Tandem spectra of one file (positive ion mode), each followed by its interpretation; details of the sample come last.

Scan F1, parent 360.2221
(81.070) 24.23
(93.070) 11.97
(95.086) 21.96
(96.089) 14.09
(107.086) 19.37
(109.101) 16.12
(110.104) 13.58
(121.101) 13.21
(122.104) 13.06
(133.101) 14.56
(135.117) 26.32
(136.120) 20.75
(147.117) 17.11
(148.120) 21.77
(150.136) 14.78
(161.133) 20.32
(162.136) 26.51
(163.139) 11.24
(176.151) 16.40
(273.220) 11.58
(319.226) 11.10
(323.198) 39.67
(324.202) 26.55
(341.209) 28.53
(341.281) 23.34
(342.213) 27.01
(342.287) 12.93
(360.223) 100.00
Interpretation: Tentative composition C20H32NaO4+. What was isolated is the M+1 isotope of that ion. Estimated probability 0.60. RT 5.1 min.

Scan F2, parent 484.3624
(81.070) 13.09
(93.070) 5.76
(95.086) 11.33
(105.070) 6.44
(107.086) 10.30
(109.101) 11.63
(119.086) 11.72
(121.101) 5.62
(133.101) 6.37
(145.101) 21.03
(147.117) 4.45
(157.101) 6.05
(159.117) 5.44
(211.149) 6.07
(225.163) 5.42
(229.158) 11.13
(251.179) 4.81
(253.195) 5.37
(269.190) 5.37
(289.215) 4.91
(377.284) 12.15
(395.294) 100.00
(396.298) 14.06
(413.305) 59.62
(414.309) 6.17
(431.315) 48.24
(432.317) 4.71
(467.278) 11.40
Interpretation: [M+NH4]+ of C27H46O6; probably CC(CCCC(C)C1CCC2C3C(O)CC4CC(O)C(O)CC4(C)C3CC(O)C12C)C(=O)O or a near isomer. Class: Steroids and steroid derivatives. Estimated probability 0.78. RT 5.1 min.
Peak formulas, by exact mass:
  81.070 C6H9+
  93.070 C7H9+
  95.086 C7H11+
  105.070 C8H9+
  107.086 C8H11+
  109.101 C8H13+
  119.086 C9H11+
  121.101 C9H13+
  133.101 C10H13+
  145.101 C11H13+
  147.117 C11H15+
  157.101 C12H13+
  159.117 C12H15+
  225.163 C17H21+
  229.158 C16H21O+
  251.179 C19H23+
  253.195 C19H25+
  395.294 C27H39O2+
  413.305 C27H41O3+
  431.315 C27H43O4+
Chance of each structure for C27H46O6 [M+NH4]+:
  CC(CCCC(C)C1CCC2C3C(O)CC4CC(O)C(O)CC4(C)C3CC(O)C12C)C(=O)O, p=24%
  CC(CCCC(C)C1CCC2C3C(O)C(O)C4CC(O)CCC4(C)C3CC(O)C12C)C(=O)O, p=8%
  none of these, p=68%

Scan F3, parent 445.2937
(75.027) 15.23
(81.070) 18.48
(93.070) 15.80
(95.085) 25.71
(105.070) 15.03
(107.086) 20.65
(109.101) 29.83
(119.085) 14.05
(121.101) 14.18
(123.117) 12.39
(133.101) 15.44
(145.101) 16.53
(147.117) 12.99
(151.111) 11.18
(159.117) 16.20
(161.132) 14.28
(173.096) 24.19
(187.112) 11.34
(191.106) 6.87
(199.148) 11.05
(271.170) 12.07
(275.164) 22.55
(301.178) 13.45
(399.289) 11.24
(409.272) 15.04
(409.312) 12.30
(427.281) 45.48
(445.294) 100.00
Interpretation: Composition C27H41O5+; not identified further. Estimated probability 0.99. RT 5.1 min.
Peak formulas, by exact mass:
  81.070 C6H9+
  93.070 C7H9+
  95.085 C7H11+
  105.070 C8H9+
  107.086 C8H11+
  109.101 C8H13+
  119.085 C9H11+
  121.101 C9H13+
  123.117 C9H15+
  133.101 C10H13+
  145.101 C11H13+
  147.117 C11H15+
  151.111 C10H15O+
  159.117 C12H15+
  161.132 C12H17+
  173.096 C12H13O+
  187.112 C13H15O+
  191.106 C12H15O2+
  199.148 C15H19+
  271.170 C18H23O2+
  275.164 C17H23O3+
  301.178 C19H25O3+
  399.289 C26H39O3+
  409.272 C27H37O3+
  445.294 C27H41O5+ (precursor)

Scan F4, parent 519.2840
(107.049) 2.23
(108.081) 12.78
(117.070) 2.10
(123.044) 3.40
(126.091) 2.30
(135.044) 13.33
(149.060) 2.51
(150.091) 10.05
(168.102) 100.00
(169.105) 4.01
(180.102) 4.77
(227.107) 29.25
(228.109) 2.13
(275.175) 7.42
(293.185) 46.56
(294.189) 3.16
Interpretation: Candidate ion formulas, none certain: C31H39N2O5+ (90% of fragment height). Assuming C31H39N2O5+: main product ions: 293.185 C16H25N2O3+, 275.175 C16H23N2O2+, 227.107 C15H15O2+, 180.102 C10H14NO2+, 168.102 C9H14NO2+, 150.091 C9H12NO+, 135.044 C8H7O2+, 108.081 C7H10N+. RT 5.1 min.

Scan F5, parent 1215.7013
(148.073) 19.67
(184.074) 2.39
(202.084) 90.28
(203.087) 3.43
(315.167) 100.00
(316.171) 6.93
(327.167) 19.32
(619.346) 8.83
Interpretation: Tentative composition C66H96N8NaO12+. Class: Tetrapyrroles and derivatives. Estimated probability 0.88. RT 5.2 min.
Peak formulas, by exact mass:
  148.073 C7H11NNaO+
Chance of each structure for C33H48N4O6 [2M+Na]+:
  Stercobilinogen, CCC1C(=O)NC(Cc2[nH]c(Cc3[nH]c(CC4NC(=O)C(C)C4CC)c(C)c3CCC(=O)O)c(CCC(=O)O)c2C)C1C, p=30%
  none of these, p=70%

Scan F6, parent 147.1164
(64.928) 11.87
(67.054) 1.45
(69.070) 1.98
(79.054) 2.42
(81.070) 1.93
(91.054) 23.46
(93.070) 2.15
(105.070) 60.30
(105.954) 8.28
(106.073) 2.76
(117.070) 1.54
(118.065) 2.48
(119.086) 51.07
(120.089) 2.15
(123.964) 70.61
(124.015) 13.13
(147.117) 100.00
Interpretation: Tentative composition C11H15+. Estimated probability 0.89. RT 5.1 min.
Peak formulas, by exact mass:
  91.054 C7H7+
  105.070 C8H9+
  119.086 C9H11+
  147.117 C11H15+ (precursor)

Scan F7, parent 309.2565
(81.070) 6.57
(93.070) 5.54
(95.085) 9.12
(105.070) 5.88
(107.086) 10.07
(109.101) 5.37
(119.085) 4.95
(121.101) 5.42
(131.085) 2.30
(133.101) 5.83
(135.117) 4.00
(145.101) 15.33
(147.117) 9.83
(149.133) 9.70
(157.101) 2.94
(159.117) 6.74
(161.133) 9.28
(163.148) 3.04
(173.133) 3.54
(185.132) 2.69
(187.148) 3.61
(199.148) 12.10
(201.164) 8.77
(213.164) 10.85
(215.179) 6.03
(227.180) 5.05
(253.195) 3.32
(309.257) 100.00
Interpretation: Tentative composition C23H33+. This scan alone may not settle the call. Estimated probability 0.78. RT 5.2 min.
Peak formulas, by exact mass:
  81.070 C6H9+
  93.070 C7H9+
  95.085 C7H11+
  105.070 C8H9+
  107.086 C8H11+
  109.101 C8H13+
  119.085 C9H11+
  121.101 C9H13+
  131.085 C10H11+
  133.101 C10H13+
  135.117 C10H15+
  145.101 C11H13+
  147.117 C11H15+
  149.133 C11H17+
  157.101 C12H13+
  159.117 C12H15+
  161.133 C12H17+
  163.148 C12H19+
  173.133 C13H17+
  185.132 C14H17+
  187.148 C14H19+
  199.148 C15H19+
  201.164 C15H21+
  213.164 C16H21+
  215.179 C16H23+
  227.180 C17H23+
  253.195 C19H25+
  309.257 C23H33+ (precursor)

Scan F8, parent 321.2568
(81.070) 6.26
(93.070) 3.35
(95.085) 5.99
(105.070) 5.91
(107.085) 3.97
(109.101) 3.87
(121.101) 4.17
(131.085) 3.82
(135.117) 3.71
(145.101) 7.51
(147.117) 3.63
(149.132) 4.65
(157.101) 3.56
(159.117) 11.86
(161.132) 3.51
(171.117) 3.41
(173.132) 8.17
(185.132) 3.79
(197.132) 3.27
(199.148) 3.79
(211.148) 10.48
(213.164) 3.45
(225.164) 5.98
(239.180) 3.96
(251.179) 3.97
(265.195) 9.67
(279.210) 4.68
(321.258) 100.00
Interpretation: Tentative composition C24H33+. This scan alone may not settle the call. Estimated probability 0.85. RT 5.1 min.
Peak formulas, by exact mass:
  81.070 C6H9+
  93.070 C7H9+
  95.085 C7H11+
  105.070 C8H9+
  107.085 C8H11+
  109.101 C8H13+
  121.101 C9H13+
  131.085 C10H11+
  135.117 C10H15+
  145.101 C11H13+
  147.117 C11H15+
  149.132 C11H17+
  157.101 C12H13+
  159.117 C12H15+
  161.132 C12H17+
  171.117 C13H15+
  173.132 C13H17+
  185.132 C14H17+
  197.132 C15H17+
  199.148 C15H19+
  211.148 C16H19+
  213.164 C16H21+
  225.164 C17H21+
  239.180 C18H23+
  251.179 C19H23+
  265.195 C20H25+
  279.210 C21H27+
  321.258 C24H33+ (precursor)
Chance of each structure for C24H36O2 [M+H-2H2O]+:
  CC12CCC(O)CC1=CC(O)C1C2CCC2(C)C(C3=CCCC3)CCC12, p=26%
  CC#CC(C)(O)C1CCC2C3CC=C4CC(O)CCC4(C)C3CCC21C, p=5%
  CC12CCC(C3=CCCC3)CC1=CC(O)C1C2CCC2(C)C(O)CCC12, p=5%
  C=CCC1(O)CC2C3CC=C4CC(O)CCC4(C)C3CCC2(C)C1=CC, p=3%
  none of these, p=61%

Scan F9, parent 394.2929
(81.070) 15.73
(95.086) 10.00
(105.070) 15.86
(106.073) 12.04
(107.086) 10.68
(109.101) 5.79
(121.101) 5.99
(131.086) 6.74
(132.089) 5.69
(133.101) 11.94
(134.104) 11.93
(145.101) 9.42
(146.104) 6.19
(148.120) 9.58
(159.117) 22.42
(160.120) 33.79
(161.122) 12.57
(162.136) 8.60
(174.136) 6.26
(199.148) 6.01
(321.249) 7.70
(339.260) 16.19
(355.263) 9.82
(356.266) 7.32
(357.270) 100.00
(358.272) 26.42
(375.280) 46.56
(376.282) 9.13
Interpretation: By mass alone: 159.117 C12H15+, 145.101 C11H13+, 133.101 C10H13+, 131.086 C10H11+, 121.101 C9H13+, 109.101 C8H13+, 107.086 C8H11+, 105.070 C8H9+, 95.086 C7H11+, 81.070 C6H9+. RT 5.3 min.

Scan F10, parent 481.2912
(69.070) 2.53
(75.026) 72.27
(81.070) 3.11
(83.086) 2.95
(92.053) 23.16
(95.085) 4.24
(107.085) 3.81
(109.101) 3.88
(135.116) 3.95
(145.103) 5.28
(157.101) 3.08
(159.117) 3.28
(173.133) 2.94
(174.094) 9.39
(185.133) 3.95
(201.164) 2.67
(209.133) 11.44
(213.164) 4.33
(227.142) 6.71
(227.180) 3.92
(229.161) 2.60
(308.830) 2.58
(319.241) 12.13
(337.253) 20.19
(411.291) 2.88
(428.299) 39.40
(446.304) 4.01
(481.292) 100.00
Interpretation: By mass alone: 135.116 C10H15+, 109.101 C8H13+, 107.085 C8H11+, 95.085 C7H11+. RT 5.1 min.

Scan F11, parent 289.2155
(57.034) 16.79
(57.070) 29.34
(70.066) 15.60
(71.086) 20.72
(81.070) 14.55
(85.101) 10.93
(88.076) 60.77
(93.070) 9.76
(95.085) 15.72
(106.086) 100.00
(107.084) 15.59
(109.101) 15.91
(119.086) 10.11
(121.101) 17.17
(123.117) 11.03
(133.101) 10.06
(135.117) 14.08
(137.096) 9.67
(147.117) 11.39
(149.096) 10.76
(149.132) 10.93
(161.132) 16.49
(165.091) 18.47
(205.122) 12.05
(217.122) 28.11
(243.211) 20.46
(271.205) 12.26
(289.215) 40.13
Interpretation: Mass differences fit H2O to 271.205, CH2O2 to 243.211. By mass alone: 161.132 C12H17+, 149.132 C11H17+, 149.096 C10H13O+, 147.117 C11H15+, 137.096 C9H13O+, 135.117 C10H15+, 133.101 C10H13+, 123.117 C9H15+, 121.101 C9H13+, 119.086 C9H11+, 109.101 C8H13+, 95.085 C7H11+, 93.070 C7H9+, 88.076 C4H10NO+, 85.101 C6H13+, 81.070 C6H9+, 71.086 C5H11+, 70.066 C4H8N+, 57.070 C4H9+, 57.034 C3H5O+. Possible markers: 70.066 (proline immonium). RT 5.2 min.

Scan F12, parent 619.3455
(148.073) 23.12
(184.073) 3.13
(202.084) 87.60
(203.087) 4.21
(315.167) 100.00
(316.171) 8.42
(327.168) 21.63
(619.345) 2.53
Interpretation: [M+Na]+ of C33H48N4O6, probably Stercobilinogen, CCC1C(=O)NC(Cc2[nH]c(Cc3[nH]c(CC4NC(=O)C(C)C4CC)c(C)c3CCC(=O)O)c(CCC(=O)O)c2C)C1C. Estimated probability 0.77. RT 5.1 min.
Peak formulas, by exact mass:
  148.073 C7H11NNaO+
  202.084 C10H13NNaO2+
  619.345 C33H48N4NaO6+ (precursor)
Chance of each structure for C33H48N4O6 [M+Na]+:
  Stercobilinogen, CCC1C(=O)NC(Cc2[nH]c(Cc3[nH]c(CC4NC(=O)C(C)C4CC)c(C)c3CCC(=O)O)c(CCC(=O)O)c2C)C1C, p=77%
  none of these, p=23%

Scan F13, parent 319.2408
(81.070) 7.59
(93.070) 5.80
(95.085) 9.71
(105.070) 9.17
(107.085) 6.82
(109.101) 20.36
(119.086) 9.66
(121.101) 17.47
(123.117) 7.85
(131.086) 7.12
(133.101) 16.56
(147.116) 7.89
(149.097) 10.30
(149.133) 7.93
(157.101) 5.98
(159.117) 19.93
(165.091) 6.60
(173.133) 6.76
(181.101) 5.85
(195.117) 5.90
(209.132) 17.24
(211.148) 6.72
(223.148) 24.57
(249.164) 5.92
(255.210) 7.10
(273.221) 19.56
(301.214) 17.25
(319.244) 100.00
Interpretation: By mass alone: 159.117 C12H15+, 157.101 C12H13+, 149.133 C11H17+, 133.101 C10H13+, 131.086 C10H11+, 123.117 C9H15+, 121.101 C9H13+, 119.086 C9H11+, 109.101 C8H13+, 107.085 C8H11+, 105.070 C8H9+, 95.085 C7H11+, 93.070 C7H9+, 81.070 C6H9+. Candidate ion formulas, none certain: C24H31+ (75% of fragment height). RT 5.3 min.

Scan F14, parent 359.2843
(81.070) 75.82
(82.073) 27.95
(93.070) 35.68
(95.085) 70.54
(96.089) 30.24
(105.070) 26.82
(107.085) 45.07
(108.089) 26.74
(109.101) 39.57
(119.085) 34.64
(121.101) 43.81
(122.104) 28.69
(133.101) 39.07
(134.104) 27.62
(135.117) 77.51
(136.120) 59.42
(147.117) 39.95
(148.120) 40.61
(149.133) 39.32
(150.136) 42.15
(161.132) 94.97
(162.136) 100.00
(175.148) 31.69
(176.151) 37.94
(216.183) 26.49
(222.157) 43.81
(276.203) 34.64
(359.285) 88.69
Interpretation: By mass alone: 149.133 C11H17+, 147.117 C11H15+, 135.117 C10H15+, 133.101 C10H13+, 121.101 C9H13+, 119.085 C9H11+, 109.101 C8H13+, 107.085 C8H11+, 105.070 C8H9+, 95.085 C7H11+, 93.070 C7H9+, 81.070 C6H9+. RT 5.1 min.

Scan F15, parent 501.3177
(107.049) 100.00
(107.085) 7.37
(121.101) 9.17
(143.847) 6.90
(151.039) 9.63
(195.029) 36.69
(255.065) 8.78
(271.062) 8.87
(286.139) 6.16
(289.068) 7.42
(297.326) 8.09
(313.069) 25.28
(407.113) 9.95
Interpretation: By mass alone: 121.101 C9H13+, 107.049 C7H7O+. RT 5.2 min.

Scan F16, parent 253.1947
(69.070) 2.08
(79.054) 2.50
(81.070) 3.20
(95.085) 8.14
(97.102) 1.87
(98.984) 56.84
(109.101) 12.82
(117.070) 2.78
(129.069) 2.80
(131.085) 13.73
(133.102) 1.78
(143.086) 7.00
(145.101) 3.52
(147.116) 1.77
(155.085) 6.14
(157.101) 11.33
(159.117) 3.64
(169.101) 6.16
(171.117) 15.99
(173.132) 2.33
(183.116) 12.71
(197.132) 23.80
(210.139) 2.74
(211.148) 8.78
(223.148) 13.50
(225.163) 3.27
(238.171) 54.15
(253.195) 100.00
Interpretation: Composition C19H25+; not identified further. Estimated probability 0.96. RT 5.3 min.
Peak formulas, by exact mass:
  79.054 C6H7+
  81.070 C6H9+
  95.085 C7H11+
  109.101 C8H13+
  117.070 C9H9+
  129.069 C10H9+
  131.085 C10H11+
  143.086 C11H11+
  145.101 C11H13+
  155.085 C12H11+
  157.101 C12H13+
  159.117 C12H15+
  169.101 C13H13+
  171.117 C13H15+
  173.132 C13H17+
  183.116 C14H15+
  197.132 C15H17+
  211.148 C16H19+
  223.148 C17H19+
  225.163 C17H21+
  238.171 C18H22+•
  253.195 C19H25+ (precursor)

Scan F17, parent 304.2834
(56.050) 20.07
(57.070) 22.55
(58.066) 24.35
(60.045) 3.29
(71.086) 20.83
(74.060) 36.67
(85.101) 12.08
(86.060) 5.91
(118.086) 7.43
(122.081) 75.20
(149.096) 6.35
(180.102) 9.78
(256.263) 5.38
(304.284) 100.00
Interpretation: Tentatively N,N-bis(2-hydroxyethyl)tridecan-1-amine oxide, CCCCCCCCCCCCC[N+]([O-])(CCO)CCO or a related isomer (C17H37NO3, [M+H]+). Estimated probability 0.51. RT 5.2 min.
Peak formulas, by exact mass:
  56.050 C3H6N+
  57.070 C4H9+
  58.066 C3H8N+
  60.045 C2H6NO+
  71.086 C5H11+
  74.060 C3H8NO+
  85.101 C6H13+
  86.060 C4H8NO+
  118.086 C5H12NO2+
  122.081 C4H12NO3+
  256.263 C16H34NO+
  304.284 C17H38NO3+ (precursor)
Chance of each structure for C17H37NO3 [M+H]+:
  N,N-bis(2-hydroxyethyl)tridecan-1-amine oxide, CCCCCCCCCCCCC[N+]([O-])(CCO)CCO, p=51%
  CCCCCCCCCCCC(C)[N+]([O-])(CCO)CCO (in silico), p=3%
  none of these, p=46%

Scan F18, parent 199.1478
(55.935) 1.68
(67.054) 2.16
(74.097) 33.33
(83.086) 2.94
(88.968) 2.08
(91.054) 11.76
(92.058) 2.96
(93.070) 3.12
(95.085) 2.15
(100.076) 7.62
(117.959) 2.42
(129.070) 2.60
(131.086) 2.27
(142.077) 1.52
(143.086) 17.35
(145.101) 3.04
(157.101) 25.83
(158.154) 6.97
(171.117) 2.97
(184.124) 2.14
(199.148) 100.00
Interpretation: Tentative composition C15H19+. May be an in-source fragment. Estimated probability 0.64. RT 5.3 min.
Peak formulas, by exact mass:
  67.054 C5H7+
  83.086 C6H11+
  91.054 C7H7+
  93.070 C7H9+
  95.085 C7H11+
  129.070 C10H9+
  131.086 C10H11+
  143.086 C11H11+
  145.101 C11H13+
  157.101 C12H13+
  171.117 C13H15+
  199.148 C15H19+ (precursor)

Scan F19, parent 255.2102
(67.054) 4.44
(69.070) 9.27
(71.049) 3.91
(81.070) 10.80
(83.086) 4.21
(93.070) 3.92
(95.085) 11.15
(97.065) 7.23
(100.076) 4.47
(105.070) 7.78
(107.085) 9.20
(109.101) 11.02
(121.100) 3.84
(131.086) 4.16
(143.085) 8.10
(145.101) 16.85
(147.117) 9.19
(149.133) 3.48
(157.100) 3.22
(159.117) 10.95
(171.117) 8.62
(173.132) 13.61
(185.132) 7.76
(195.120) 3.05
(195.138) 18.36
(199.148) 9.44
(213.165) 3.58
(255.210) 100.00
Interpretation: Composition C19H27+; not identified further. Estimated probability 0.99. RT 5.1 min.
Peak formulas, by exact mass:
  67.054 C5H7+
  69.070 C5H9+
  81.070 C6H9+
  83.086 C6H11+
  93.070 C7H9+
  95.085 C7H11+
  105.070 C8H9+
  107.085 C8H11+
  109.101 C8H13+
  121.100 C9H13+
  131.086 C10H11+
  143.085 C11H11+
  145.101 C11H13+
  147.117 C11H15+
  149.133 C11H17+
  157.100 C12H13+
  159.117 C12H15+
  171.117 C13H15+
  173.132 C13H17+
  185.132 C14H17+
  199.148 C15H19+
  213.165 C16H21+
  255.210 C19H27+ (precursor)

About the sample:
Species: Rattus norvegicus
MS platform: Q Exactive
Preparation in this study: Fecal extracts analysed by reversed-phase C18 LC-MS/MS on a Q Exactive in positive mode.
Setting: chronic disruption of rhythms
Treatment: prebiotic diet
Material: feces
Study: ONR Primary - Rat - fecal
Tags: ONR, Stool, metabolomics, sleep, GNPS
